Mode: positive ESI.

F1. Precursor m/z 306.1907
91.054:9[C7H7+] 97.101:2 99.044:4 119.085:100[C9H11+] 125.096:2 133.101:3 161.095:2 179.106:3 186.148:11[C10H20NO2+] 188.165:2 189.112:2 214.180:3 225.112:2 225.149:7[C13H21O3+] 243.159:3 253.142:2 288.165:3 288.196:2
Result: Best ion formula, uncertain: C14H28NO6+. This ion alone may not settle the call. It comes off at 219 s.

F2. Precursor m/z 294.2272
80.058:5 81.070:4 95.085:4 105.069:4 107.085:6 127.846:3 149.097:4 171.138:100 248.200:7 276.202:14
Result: Unknown. It comes off at 278 s.

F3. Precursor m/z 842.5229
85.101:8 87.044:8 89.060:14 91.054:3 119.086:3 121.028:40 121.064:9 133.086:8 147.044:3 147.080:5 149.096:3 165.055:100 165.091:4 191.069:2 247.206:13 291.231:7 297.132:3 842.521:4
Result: By mass alone: 133.086 C6H13O3+, 89.060 C4H9O2+, 87.044 C4H7O2+, 85.101 C6H13+. It comes off at 450 s.

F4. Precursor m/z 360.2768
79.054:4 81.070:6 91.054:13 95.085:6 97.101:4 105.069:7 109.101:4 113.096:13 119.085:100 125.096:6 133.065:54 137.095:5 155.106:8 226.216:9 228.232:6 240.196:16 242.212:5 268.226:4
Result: By mass alone: 155.106 C9H15O2+, 119.085 C9H11+, 113.096 C7H13O+, 105.069 C8H9+, 95.085 C7H11+, 91.054 C7H7+, 81.070 C6H9+. It comes off at 257 s.

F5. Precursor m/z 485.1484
81.070:1 95.049:2 95.085:1 98.984:55[H4O4P+] 107.085:2 109.101:1 125.096:1 153.070:3 165.070:3 167.046:97[C5H12O4P+] 183.080:4 233.036:2 235.109:66[C10H20O4P+] 251.046:100[C12H12O4P+] 263.046:23[C13H12O4P+] 277.062:10[C14H14O4P+] 319.109:33[C17H20O4P+] 485.148:8[precursor]
Result: Best ion formula, uncertain: C22H31O8P2+. It comes off at 323 s.
Structure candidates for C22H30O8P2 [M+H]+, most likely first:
- CC1(C)COP(=O)(OCC(C)(C)COP(=O)(Oc2ccccc2)Oc2ccccc2)OC1 (in silico): 19%
- not listed: 81%

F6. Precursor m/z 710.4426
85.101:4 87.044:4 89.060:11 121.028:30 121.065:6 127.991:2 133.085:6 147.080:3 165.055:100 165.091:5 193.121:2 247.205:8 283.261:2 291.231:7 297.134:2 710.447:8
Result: By mass alone: 121.065 C8H9O+, 89.060 C4H9O2+. It comes off at 458 s.

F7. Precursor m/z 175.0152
77.039:4[C6H5+] 81.033:1 81.070:1 91.054:1 95.049:28[C6H7O+] 95.085:1 105.045:5 105.070:4 107.085:1 119.085:5 131.085:1 133.101:6 142.077:2 147.080:1 147.117:3 157.005:2[C6H6O3P+] 157.101:4 175.015:100[precursor]
Result: [M+H]+ of C6H7O4P; best candidate, uncertain: Phenylphosphoric acid, O=P(O)(O)Oc1ccccc1. This spectrum alone may not be enough to confirm it. It comes off at 243 s.
Structure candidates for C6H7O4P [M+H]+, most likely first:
- Phenylphosphoric acid, O=P(O)(O)Oc1ccccc1: 60%
- not listed: 40%

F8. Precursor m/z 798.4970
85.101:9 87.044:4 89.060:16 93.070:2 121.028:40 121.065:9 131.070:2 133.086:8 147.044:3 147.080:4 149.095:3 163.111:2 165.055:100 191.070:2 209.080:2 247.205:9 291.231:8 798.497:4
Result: By mass alone: 133.086 C6H13O3+, 121.065 C8H9O+, 89.060 C4H9O2+, 85.101 C6H13+. It comes off at 453 s.

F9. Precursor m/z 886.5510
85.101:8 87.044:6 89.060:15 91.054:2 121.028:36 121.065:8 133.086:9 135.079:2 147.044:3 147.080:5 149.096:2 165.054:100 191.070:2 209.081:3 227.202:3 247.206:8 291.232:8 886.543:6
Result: By mass alone: 133.086 C6H13O3+, 121.065 C8H9O+, 89.060 C4H9O2+, 87.044 C4H7O2+, 85.101 C6H13+. It comes off at 448 s.

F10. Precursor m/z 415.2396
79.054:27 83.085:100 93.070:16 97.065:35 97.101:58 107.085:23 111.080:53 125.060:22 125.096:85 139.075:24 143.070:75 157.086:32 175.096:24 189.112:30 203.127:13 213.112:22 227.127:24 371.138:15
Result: By mass alone: 157.086 C8H13O3+, 143.070 C7H11O3+, 125.060 C7H9O2+, 111.080 C7H11O+, 107.085 C8H11+, 97.101 C7H13+, 97.065 C6H9O+, 93.070 C7H9+, 83.085 C6H11+, 79.054 C6H7+. Ranked ion formulas (unconfirmed): C15H35N4O9+, score 0.15. It comes off at 283 s.

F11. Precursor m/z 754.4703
85.101:6[C6H13+] 89.060:13[C4H9O2+] 121.028:39[C7H5O2+] 121.065:8[C8H9O+] 133.086:5[C6H13O3+] 151.819:4 165.054:100[C9H9O3+] 247.205:7[C17H27O+] 291.231:6[C19H31O2+] 307.890:5 331.052:5 402.671:5 637.626:5 754.474:9[precursor]
Result: Best ion formula, uncertain: C38H69NNaO12+. This ion alone may not settle the call. It comes off at 456 s.

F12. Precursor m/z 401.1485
98.984:41[H4O4P+] 125.096:1 167.047:97[C5H12O4P+] 235.109:100[C10H20O4P+] 401.148:24[precursor]
Result: Tentatively CC1(C)COP(=O)(OCC(C)(C)COP2(=O)OCC(C)(C)CO2)OC1 or a related isomer (C15H30O8P2, [M+H]+). It comes off at 241 s.
Structure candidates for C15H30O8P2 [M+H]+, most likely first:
- CC1(C)COP(=O)(OCC(C)(C)COP2(=O)OCC(C)(C)CO2)OC1: 37%
- CC1(C)COP(=O)(OCCCCCOP2(=O)OCC(C)(C)CO2)OC1 (in silico): 5%
- not listed: 58%

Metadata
Organism listed for the study: Homo sapiens
Acquired on: Q Exactive
Setting: house
Extract: ethanol
Material: surface swab
Title: Homechem LCMS data
Accession: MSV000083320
